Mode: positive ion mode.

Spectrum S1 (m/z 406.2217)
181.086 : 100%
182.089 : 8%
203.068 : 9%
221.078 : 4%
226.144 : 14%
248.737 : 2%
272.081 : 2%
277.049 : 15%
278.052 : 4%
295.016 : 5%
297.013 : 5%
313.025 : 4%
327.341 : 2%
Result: Ion formula probably C22H32NO6+. Retention 67 s.
Peaks: 181.086 = C10H13O3+; 226.144 = C12H20NO3+

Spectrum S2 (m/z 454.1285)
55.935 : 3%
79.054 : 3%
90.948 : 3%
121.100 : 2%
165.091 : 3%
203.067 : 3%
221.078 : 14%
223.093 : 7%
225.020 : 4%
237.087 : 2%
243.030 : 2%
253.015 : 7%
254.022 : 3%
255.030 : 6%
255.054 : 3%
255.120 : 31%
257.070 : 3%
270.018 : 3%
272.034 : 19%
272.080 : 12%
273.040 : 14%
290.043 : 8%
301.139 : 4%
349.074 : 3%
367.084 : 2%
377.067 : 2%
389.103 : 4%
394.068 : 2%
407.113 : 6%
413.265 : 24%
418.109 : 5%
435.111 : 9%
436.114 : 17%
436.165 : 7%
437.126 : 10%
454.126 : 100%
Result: Small ions: 165.091 C10H13O2+, 79.054 C6H7+. Retention 73 s.

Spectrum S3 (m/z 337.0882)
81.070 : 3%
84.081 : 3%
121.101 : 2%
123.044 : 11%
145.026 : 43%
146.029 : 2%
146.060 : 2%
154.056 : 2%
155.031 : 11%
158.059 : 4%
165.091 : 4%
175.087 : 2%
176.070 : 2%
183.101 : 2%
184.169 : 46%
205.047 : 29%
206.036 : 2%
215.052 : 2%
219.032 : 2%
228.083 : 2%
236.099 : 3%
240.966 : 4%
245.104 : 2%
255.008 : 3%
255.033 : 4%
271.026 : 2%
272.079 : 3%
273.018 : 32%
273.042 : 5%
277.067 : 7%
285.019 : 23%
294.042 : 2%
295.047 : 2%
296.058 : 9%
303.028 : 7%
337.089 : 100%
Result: Mass differences fit C2H4O2 to 277.067, C5H8O4 to 205.047. Small ions: 158.059 C10H8NO+, 123.044 C7H7O2+, 84.081 C5H10N+, 81.070 C6H9+. Retention 75 s.

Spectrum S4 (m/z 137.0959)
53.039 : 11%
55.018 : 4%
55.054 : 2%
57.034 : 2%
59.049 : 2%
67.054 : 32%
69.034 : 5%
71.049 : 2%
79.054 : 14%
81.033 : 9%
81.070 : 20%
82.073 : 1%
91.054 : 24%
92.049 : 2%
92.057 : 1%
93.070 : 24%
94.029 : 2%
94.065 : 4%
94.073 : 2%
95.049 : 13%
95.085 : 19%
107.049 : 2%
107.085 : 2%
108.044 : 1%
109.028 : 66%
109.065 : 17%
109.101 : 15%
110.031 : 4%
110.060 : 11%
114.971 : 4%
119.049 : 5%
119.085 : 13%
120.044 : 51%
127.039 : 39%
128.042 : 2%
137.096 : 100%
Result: Ion formula C9H13O+; adduct and structure open. Retention 76 s.
Peaks: 53.039 = C4H5+; 55.018 = C3H3O+; 67.054 = C5H7+; 69.034 = C4H5O+; 79.054 = C6H7+; 81.033 = C5H5O+; 81.070 = C6H9+; 91.054 = C7H7+; 93.070 = C7H9+; 95.049 = C6H7O+; 95.085 = C7H11+; 109.065 = C7H9O+; 109.101 = C8H13+; 119.085 = C9H11+; 137.096 = C9H13O+ precursor

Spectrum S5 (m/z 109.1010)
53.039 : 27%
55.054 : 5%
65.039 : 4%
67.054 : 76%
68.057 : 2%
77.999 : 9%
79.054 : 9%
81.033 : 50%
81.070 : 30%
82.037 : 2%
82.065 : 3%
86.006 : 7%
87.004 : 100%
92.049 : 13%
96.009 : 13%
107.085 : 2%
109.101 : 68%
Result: Ion formula C8H13+; adduct and structure open. Retention 76 s.

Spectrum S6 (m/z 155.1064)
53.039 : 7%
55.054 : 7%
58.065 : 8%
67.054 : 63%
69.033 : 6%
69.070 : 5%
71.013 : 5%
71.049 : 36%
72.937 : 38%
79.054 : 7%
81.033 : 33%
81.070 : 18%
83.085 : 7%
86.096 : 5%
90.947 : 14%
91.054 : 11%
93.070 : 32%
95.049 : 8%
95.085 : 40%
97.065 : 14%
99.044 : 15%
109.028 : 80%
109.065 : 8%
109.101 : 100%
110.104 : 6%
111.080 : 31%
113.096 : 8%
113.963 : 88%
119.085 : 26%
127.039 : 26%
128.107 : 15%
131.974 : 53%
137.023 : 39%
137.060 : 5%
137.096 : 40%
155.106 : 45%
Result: Ion C9H15O2+, likely [M+H]+ of C9H14O2; structure open. Retention 78 s.
Peaks: 53.039 = C4H5+; 55.054 = C4H7+; 67.054 = C5H7+; 69.033 = C4H5O+; 69.070 = C5H9+; 71.013 = C3H3O2+; 71.049 = C4H7O+; 79.054 = C6H7+; 81.033 = C5H5O+; 81.070 = C6H9+; 83.085 = C6H11+; 91.054 = C7H7+; 93.070 = C7H9+; 95.049 = C6H7O+; 95.085 = C7H11+; 97.065 = C6H9O+; 99.044 = C5H7O2+; 109.065 = C7H9O+; 109.101 = C8H13+; 111.080 = C7H11O+; 113.096 = C7H13O+; 119.085 = C9H11+; 137.096 = C9H13O+; 155.106 = C9H15O2+ precursor

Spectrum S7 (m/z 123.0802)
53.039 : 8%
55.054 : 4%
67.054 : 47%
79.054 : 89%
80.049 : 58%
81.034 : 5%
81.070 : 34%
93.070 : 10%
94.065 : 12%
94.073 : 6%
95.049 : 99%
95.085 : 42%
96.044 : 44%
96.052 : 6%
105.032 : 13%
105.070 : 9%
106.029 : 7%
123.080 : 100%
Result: Ion C8H11O+, likely [M+H]+ of C8H10O; structure open. Retention 80 s.
Peaks: 53.039 = C4H5+; 55.054 = C4H7+; 67.054 = C5H7+; 79.054 = C6H7+; 81.034 = C5H5O+; 81.070 = C6H9+; 93.070 = C7H9+; 95.049 = C6H7O+; 95.085 = C7H11+; 105.070 = C8H9+; 123.080 = C8H11O+ precursor

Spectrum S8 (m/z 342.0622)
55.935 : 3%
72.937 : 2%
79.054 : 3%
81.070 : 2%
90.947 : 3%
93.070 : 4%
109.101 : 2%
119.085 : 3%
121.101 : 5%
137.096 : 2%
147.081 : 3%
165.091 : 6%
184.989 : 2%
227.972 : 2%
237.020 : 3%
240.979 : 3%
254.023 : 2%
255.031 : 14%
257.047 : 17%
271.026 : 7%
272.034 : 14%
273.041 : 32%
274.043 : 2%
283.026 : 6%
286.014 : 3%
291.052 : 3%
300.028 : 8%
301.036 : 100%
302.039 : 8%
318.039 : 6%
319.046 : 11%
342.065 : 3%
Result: Probably not a sample metabolite as such: iron adduct ion, FeC13H20NO6+. Retention 82 s.

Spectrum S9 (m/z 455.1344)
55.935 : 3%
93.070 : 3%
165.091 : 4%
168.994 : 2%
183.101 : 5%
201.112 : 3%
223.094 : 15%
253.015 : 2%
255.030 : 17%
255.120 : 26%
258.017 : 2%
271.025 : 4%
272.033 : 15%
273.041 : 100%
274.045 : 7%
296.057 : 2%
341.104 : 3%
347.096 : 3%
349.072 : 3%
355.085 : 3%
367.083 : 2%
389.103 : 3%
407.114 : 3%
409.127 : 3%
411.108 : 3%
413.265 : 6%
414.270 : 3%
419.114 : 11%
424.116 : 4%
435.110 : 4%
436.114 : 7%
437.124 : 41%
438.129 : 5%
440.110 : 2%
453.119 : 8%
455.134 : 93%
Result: Mass differences fit H2O to 437.124, 2 H2O to 419.114. Retention 83 s.

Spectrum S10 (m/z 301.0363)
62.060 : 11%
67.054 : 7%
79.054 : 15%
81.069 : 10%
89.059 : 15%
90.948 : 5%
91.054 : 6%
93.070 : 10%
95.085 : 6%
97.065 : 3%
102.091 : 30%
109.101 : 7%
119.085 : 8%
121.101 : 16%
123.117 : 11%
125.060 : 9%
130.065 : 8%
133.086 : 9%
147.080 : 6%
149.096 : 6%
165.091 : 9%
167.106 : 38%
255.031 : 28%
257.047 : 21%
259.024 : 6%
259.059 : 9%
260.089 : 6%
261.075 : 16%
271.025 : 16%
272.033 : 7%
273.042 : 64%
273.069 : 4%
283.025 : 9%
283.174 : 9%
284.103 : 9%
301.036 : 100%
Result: Mass differences fit CO to 273.042, CH2O to 271.025, CO2 to 257.047, CH2O2 to 255.031. Small ions: 165.091 C10H13O2+, 130.065 C9H8N+, 125.060 C7H9O2+, 119.085 C9H11+, 97.065 C6H9O+, 95.085 C7H11+, 93.070 C7H9+, 91.054 C7H7+, 89.059 C4H9O2+, 81.069 C6H9+, 79.054 C6H7+, 67.054 C5H7+, 62.060 C2H8NO+. Retention 84 s.

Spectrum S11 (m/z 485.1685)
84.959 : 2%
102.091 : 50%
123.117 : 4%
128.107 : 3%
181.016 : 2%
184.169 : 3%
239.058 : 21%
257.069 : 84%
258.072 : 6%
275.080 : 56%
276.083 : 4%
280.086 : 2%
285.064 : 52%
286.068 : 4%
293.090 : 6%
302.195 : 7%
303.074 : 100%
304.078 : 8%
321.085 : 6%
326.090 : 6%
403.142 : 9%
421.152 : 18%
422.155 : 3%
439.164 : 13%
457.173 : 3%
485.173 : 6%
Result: Tentative formulas, best first: C20H29N4O8S+, score 0.23. Mass differences fit CH2O2 to 439.164, CH2O2 + H2O to 421.152. Small ions: 102.091 C5H12NO+. Retention 85 s.

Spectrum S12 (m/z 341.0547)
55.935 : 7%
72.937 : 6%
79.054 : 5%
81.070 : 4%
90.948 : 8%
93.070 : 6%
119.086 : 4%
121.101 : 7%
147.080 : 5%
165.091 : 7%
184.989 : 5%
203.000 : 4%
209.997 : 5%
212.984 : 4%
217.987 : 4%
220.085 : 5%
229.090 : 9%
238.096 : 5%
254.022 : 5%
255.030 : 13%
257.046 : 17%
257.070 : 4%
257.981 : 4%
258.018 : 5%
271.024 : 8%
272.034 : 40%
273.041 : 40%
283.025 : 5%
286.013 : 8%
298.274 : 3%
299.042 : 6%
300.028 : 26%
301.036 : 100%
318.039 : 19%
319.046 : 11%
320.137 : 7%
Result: Probably not a sample metabolite as such: iron adduct ion, FeC13H19NO6+. Retention 86 s.

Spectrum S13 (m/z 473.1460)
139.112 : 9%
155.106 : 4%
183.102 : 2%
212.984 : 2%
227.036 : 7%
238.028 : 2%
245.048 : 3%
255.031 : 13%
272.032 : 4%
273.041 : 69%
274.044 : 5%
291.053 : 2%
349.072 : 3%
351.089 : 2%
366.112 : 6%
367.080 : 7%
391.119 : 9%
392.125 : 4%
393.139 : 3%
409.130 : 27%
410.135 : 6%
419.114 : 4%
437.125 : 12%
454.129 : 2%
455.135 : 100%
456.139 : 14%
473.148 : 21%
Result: Tentative formulas, best first: C20H24F3N4O4S+, score 0.11; C22H22FN4O7+, score 0.08. Mass differences fit H2O to 455.135, 2 H2O to 437.125, CH2O2 + H2O to 409.130. Small ions: 139.112 C9H15O+. Retention 89 s.

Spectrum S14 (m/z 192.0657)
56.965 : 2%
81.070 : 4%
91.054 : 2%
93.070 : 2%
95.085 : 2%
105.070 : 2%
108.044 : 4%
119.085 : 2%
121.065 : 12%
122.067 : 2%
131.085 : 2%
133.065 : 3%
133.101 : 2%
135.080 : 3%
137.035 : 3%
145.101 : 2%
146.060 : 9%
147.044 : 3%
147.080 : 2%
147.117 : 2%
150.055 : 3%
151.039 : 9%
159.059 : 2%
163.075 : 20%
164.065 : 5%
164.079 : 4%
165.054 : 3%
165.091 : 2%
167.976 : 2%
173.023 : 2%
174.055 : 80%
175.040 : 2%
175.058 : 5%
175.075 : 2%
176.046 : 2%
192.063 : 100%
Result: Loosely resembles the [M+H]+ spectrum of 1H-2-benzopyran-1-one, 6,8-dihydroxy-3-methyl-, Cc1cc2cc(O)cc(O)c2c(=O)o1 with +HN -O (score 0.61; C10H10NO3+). Tentative formulas, best first: C10H10NO3+, score 0.82. The first would be C10H9NO3 as [M+H]+. Under C10H10NO3+: assigned ions: 174.055 C10H8NO2+, 151.039 C8H7O3+, 150.055 C8H8NO2+, 147.044 C9H7O2+, 146.060 C9H8NO+, 121.065 C8H9O+, 108.044 C6H6NO+. Mass differences fit H2O to 174.055, CH2O2 to 146.060. Retention 91 s.

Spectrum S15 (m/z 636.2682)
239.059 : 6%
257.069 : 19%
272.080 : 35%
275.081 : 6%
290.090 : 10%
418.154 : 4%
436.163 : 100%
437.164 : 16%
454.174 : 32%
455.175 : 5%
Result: Unassigned. Retention 91 s.

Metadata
Organism: Alternaria
Acquired on: Q Exactive
Preparation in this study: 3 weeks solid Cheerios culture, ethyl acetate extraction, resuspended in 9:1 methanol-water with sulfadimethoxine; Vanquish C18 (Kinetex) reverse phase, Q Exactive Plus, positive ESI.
Material: fungal culture extract
Method: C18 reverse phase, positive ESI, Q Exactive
Time: 3 weeks
Extract: ethyl acetate
Project: Chemical and Genetic Fungal Diversity
